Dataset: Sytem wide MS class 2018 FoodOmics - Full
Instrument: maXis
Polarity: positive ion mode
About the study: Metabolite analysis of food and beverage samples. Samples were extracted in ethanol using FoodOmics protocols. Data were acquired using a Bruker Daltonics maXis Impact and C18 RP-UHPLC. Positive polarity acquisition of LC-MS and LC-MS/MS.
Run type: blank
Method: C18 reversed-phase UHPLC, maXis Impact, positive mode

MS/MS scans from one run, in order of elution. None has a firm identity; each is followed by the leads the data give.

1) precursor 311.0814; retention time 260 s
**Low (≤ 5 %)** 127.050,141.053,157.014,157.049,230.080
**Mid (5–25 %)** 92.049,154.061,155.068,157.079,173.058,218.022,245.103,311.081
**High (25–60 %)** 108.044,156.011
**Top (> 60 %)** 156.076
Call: [M+H]+ of C12H14N4O4S, probably Sulfadimethoxine, COc1cc(NS(=O)(=O)c2ccc(N)cc2)nc(OC)n1.
Fragment ions: 92.049 C6H6N+ (piece *c1ccc(N)cc1); 108.044 C6H6NO+; 154.061 C6H8N3O2+ (piece *Nc1cc(OC)nc(OC)n1); 156.011 C6H6NO2S+ (piece *S(=O)(=O)c1ccc(N)cc1); 156.076 C6H10N3O2+ (piece *Nc1cc(OC)nc(OC)n1); 218.022 C6H8N3O4S+ (piece *S(=O)(=O)Nc1cc(OC)nc(OC)n1); 245.103 C12H13N4O2+; 311.081 precursor
Chance of each structure for C12H14N4O4S [M+H]+: Sulfadimethoxine, COc1cc(NS(=O)(=O)c2ccc(N)cc2)nc(OC)n1 (79%); sulphamoprine, COc1cc(OC)nc(NS(=O)(=O)c2ccc(N)cc2)n1 (9%); Sulfadoxine, COc1ncnc(NS(=O)(=O)c2ccc(N)cc2)c1OC (5%); none of these (7%)

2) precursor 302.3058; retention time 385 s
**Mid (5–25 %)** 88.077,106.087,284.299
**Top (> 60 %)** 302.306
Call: Composition C18H40NO2+; not identified further.

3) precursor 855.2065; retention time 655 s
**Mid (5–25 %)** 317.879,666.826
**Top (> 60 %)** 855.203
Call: Reads as siloxane background ion. This scan alone may not settle the call.

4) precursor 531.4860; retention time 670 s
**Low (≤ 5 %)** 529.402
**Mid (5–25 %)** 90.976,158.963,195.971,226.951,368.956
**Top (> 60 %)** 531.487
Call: Composition C32H64N2NaO2+; not identified further. Another ion of the same compound would help confirm this.

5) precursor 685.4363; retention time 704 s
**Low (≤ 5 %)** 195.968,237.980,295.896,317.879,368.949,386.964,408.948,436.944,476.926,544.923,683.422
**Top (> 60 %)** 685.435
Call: Composition C42H63NaO4P+; not identified further. Another ion of the same compound would help confirm this.

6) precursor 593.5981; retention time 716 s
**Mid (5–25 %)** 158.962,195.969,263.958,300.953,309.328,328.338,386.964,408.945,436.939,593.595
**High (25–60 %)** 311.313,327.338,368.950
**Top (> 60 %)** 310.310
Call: Likely CCCCCCCCCCCCCCCCCC(=O)NCCNC(=O)CCCCCCCCCCCCCCCCC or a close isomer (C38H76N2O2, [M+H]+).
Fragment ions: 309.328 C20H41N2+; 310.310 C20H40NO+; 327.338 C20H43N2O+; 593.595 precursor
Chance of each structure for C38H76N2O2 [M+H]+: CCCCCCCCCCCCCCCCCC(=O)NCCNC(=O)CCCCCCCCCCCCCCCCC (74%); none of these (26%)

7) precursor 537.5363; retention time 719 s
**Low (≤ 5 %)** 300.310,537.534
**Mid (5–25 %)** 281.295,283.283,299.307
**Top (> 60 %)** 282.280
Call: [M+H]+ of C34H68N2O2; a weak lead is N-[2-(hexadecanoylamino)ethyl]hexadecanamide, CCCCCCCCCCCCCCCC(=O)NCCNC(=O)CCCCCCCCCCCCCCC or something close to it.
Fragment ions: 281.295 C18H37N2+; 282.280 C18H36NO+; 299.307 C18H39N2O+; 537.534 precursor
Chance of each structure for C34H68N2O2 [M+H]+: N-[2-(hexadecanoylamino)ethyl]hexadecanamide, CCCCCCCCCCCCCCCC(=O)NCCNC(=O)CCCCCCCCCCCCCCC (68%); none of these (32%)

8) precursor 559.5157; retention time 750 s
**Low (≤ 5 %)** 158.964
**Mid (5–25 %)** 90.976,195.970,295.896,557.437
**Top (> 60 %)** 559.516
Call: Reads as inorganic or metal-containing ion.

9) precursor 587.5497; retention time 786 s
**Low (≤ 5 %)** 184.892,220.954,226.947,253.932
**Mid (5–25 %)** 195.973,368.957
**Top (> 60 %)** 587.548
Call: Reads as inorganic or metal-containing ion.

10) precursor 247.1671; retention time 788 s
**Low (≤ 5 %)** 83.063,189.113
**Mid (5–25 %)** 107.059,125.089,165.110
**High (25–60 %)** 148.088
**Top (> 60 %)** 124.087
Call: Tentative composition C12H19N6+.
Fragment ions: 124.087 C6H10N3+; 148.088 C8H10N3+; 189.113 C10H13N4+

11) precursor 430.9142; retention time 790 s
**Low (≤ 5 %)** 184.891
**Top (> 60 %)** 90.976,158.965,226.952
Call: Probably not a sample metabolite as such: salt cluster ion, C6H6O12Na7+.

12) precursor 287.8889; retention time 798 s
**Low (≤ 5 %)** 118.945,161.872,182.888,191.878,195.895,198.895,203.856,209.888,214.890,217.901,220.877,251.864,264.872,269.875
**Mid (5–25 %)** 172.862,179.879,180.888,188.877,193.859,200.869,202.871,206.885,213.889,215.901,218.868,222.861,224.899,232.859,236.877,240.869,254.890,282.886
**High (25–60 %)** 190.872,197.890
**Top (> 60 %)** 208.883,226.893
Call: Reads as inorganic or metal-containing ion.

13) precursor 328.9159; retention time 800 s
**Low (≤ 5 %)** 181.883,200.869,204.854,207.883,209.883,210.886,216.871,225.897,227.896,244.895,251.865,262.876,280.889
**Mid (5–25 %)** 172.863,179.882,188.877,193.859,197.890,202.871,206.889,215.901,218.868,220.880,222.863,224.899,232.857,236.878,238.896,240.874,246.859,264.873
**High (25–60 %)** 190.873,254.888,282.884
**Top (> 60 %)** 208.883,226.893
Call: Reads as inorganic or metal-containing ion.
